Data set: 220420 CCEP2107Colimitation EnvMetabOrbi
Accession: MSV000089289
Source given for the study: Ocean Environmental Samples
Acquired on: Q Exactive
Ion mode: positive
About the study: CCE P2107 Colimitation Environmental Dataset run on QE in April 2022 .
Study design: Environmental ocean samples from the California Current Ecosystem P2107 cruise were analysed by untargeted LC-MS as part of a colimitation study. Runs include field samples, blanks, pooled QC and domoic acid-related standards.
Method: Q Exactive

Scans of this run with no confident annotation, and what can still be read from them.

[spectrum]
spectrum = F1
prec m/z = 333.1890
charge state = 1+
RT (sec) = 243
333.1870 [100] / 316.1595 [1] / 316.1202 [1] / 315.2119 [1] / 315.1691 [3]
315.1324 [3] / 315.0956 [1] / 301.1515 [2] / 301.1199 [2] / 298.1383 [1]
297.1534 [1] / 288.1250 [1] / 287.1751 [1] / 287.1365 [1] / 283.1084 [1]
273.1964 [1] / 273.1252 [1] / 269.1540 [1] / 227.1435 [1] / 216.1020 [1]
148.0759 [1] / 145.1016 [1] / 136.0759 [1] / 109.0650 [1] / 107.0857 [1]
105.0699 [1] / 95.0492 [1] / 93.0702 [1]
Composition C14H30NaO7+; not identified further. This ion alone may not settle the call.

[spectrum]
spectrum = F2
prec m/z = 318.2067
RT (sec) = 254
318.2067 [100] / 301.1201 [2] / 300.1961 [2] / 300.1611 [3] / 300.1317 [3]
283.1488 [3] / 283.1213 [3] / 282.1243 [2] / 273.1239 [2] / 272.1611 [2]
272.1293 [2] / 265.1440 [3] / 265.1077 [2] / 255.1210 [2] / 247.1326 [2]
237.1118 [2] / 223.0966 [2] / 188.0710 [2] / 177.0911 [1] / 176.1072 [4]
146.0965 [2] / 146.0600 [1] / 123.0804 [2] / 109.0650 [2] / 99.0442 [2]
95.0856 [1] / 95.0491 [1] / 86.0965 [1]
Tentative composition C19H28NO3+. Estimated probability 0.81.
Annotated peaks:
- 86.0965 C5H12N+
- 95.0491 C6H7O+
- 95.0856 C7H11+
- 99.0442 C5H7O2+
- 109.0650 C7H9O+
- 123.0804 C8H11O+
- 146.0600 C9H8NO+
- 146.0965 C10H12N+
- 176.1072 C11H14NO+
- 177.0911 C11H13O2+
- 188.0710 C11H10NO2+
- 247.1326 C15H19O3+ loss of C4H9N
- 300.1961 C19H26NO2+ loss of H2O
- 318.2067 C19H28NO3+ (precursor)

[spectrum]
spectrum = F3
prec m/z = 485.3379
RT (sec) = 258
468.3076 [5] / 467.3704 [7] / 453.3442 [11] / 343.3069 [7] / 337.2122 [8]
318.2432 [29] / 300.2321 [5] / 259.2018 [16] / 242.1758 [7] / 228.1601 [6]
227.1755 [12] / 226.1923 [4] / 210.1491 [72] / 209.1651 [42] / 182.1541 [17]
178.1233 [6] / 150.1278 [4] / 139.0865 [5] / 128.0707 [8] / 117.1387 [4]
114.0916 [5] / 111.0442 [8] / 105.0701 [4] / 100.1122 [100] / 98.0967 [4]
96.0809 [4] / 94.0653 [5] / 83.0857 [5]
Composition C29H45N2O4+; not identified further. This scan alone may not settle the call. Estimated probability 0.91.
Annotated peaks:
- 83.0857 C6H11+
- 94.0653 C6H8N+
- 98.0967 C6H12N+
- 100.1122 C6H14N+
- 105.0701 C8H9+
- 111.0442 C6H7O2+
- 114.0916 C6H12NO+
- 128.0707 C6H10NO2+
- 139.0865 C7H11N2O+
- 178.1233 C11H16NO+
- 182.1541 C11H20NO+
- 209.1651 C12H21N2O+
- 210.1491 C12H20NO2+
- 227.1755 C12H23N2O2+
- 228.1601 C12H22NO3+
- 242.1758 C13H24NO3+
- 259.2018 C13H27N2O3+
- 300.2321 C20H30NO+
- 318.2432 C20H32NO2+
- 337.2122 C18H29N2O4+
